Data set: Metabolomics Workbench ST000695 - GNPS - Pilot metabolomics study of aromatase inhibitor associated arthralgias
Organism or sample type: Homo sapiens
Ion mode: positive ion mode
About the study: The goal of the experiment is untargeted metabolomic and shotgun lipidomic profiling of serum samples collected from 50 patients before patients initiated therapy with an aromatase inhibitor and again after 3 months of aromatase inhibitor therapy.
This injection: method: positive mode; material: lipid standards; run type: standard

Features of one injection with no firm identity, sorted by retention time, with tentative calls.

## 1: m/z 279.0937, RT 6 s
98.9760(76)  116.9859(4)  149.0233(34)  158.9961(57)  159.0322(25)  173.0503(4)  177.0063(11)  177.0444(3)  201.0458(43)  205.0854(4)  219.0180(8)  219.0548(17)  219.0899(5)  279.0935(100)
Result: Composition C18H16OP+; not identified further. Much of the strong signal is not assigned to this ion.

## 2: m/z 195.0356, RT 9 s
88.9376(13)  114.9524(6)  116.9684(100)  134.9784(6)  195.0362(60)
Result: Reads as inorganic or metal-containing ion. Estimated probability 0.80.

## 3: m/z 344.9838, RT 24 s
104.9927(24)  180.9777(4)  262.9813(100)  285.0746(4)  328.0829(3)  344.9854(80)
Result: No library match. Candidate ion formulas, none certain: C11H9N2O7S2+ (78% of fragment height).

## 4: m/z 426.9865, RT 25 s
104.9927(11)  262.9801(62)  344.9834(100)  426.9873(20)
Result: Reads as inorganic or metal-containing ion. A better scan would help confirm this. Estimated probability 0.78.

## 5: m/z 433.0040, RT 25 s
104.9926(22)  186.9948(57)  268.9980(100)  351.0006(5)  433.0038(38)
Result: Probably not a sample metabolite as such: salt cluster ion, C10H15O10Na6+. Estimated probability 0.83.

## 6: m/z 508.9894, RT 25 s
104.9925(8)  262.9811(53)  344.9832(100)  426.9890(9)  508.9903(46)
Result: Reads as inorganic or metal-containing ion. Estimated probability 0.80.

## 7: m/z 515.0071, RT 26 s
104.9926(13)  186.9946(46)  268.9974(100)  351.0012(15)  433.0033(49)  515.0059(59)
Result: Probably not a sample metabolite as such: salt cluster ion, C12H18O12Na7+. Estimated probability 0.92.

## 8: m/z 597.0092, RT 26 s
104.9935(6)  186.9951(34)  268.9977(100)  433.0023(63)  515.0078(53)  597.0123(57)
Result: Probably not a sample metabolite as such: salt cluster ion, C14H21O14Na8+. Estimated probability 0.87.
